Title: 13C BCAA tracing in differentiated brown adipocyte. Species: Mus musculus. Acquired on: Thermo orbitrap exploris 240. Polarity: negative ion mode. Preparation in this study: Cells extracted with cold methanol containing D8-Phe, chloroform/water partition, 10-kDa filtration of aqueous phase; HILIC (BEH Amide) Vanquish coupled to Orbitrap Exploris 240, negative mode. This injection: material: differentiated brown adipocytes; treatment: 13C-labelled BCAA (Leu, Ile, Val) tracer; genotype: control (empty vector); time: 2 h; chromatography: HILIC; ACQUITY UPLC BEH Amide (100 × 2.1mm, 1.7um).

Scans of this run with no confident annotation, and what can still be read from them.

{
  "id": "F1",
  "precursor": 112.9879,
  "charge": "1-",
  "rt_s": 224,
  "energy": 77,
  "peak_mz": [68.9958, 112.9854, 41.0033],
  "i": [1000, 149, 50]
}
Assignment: C4HO4-; most likely C4H2O4 as [M-H]-. No structure assigned.

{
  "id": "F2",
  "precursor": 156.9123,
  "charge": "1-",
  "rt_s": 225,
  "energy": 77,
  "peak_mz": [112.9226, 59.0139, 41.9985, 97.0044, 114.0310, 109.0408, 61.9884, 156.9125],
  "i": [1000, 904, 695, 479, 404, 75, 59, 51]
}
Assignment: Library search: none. No confident formula. Neutral losses: CO2 to 112.9226. The spectrum may be mixed.

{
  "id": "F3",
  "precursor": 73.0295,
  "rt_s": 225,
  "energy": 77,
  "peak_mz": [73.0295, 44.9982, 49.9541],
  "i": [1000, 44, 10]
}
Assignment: Ion formula C3H5O2-; adduct and structure open. This scan alone may not settle the call. Estimated probability 0.97.
Chance of each structure: propionate, CCC(=O)O as [M-H]- (9%); Hydroxyacetone, CC(=O)CO as [M-H]- (4%); Glycerol, OCC(O)CO as [M-H-H2O]- (3%); Methyl acetate, COC(C)=O as [M-H]- (3%); other (81%)

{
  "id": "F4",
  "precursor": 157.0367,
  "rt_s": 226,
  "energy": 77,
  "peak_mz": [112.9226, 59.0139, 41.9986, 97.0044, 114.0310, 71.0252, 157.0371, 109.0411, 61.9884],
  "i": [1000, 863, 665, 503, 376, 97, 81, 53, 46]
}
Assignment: [M-H]- of C4H6N4O3, probably Allantoin, NC(=O)NC1N=C(O)N=C1O. Class: Azoles. Estimated probability 0.71. The spectrum may be mixed.
Chance of each structure for C4H6N4O3 [M-H]-: Allantoin, NC(=O)NC1N=C(O)N=C1O (71%); (5-hydroxy-2-oxo-1H-imidazol-3-yl)urea, NC(=O)Nn1cc(O)[nH]c1=O (8%); (4-hydroxy-2-oxo-1H-imidazol-3-yl)urea, NC(=O)Nn1c(O)c[nH]c1=O (4%); 6-amino-5-hydroxyimino-1,3-diazinane-2,4-dione, NC1NC(=O)NC(=O)C1=NO (3%); other (14%)

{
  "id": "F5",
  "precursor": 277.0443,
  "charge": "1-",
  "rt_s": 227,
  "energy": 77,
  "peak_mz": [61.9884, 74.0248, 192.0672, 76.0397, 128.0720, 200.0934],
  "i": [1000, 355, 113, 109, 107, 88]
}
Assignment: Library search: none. No confident formula. By mass alone: 74.0248 C2H4NO2-. Often a marker: 74.0248 (glycinate); isomers are possible.

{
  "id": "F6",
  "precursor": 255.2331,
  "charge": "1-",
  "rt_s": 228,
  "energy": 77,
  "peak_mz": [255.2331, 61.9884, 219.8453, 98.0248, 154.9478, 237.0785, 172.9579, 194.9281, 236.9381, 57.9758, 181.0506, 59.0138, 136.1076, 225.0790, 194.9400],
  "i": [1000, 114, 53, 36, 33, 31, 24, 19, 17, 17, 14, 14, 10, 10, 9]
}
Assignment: Best ion formula, uncertain: C16H31O2-.

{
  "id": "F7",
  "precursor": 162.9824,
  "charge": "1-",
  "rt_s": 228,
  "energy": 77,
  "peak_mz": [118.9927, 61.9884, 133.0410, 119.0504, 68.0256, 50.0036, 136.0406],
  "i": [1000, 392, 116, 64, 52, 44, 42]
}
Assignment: Ion formula C3F5O2-; adduct and structure open. This scan alone may not settle the call. Estimated probability 0.96.

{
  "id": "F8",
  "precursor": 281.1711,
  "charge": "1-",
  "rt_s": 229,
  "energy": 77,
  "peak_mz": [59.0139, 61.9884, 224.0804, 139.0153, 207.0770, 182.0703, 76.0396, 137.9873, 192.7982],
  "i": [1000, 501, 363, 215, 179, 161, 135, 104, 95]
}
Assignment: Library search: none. No confident formula. By mass alone: 59.0139 C2H3O2-.

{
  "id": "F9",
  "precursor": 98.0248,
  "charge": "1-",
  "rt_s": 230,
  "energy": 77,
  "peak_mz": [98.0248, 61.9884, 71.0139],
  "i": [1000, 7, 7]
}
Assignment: Ion formula C4H4NO2-; adduct and structure open.

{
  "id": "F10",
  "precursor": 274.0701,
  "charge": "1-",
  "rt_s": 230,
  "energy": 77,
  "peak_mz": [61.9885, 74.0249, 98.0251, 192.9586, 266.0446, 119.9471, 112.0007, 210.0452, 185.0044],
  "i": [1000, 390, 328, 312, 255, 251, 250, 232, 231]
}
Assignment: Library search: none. Formula candidates: C8H17ClNO7- (42% of fragment height); C7H17NO8P- (42% of fragment height); C12H11F3NO3- (52% of fragment height). By mass alone: 98.0251 C4H4NO2-, 74.0249 C2H4NO2-. Often a marker: 74.0249 (glycinate); isomers are possible.

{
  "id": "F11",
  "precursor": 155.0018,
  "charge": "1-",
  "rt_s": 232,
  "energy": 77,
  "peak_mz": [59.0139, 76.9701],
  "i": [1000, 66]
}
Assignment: Best ion formula, uncertain: C3H7O5S-. Estimated probability 0.51.

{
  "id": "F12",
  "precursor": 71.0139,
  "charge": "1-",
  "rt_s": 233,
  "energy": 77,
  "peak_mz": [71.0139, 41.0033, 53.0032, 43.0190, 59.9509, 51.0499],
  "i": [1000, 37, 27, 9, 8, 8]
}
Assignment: Ion formula C3H3O2-; adduct and structure open. Possibly formed in the source. Estimated probability 1.00.

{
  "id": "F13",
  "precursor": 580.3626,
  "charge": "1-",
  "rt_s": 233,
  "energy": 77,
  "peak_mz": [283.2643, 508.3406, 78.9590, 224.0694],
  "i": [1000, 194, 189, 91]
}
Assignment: Tentatively the lipid PC 20:0;O (C28H56NO9P, [M-H]-). Estimated probability 0.54.

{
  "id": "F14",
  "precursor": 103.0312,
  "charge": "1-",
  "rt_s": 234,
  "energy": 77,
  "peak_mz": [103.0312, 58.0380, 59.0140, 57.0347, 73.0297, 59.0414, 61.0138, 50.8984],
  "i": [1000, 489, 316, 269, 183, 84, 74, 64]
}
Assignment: C4H5O3-; most likely C4H6O3 as [M-H]-. No structure assigned. What was isolated is the M+2 isotope of that ion. Estimated probability 0.90.

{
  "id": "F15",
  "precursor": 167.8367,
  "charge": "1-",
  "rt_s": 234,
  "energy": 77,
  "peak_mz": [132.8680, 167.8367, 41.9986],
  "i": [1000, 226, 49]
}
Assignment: Reads as inorganic or metal-containing ion. Estimated probability 0.65.
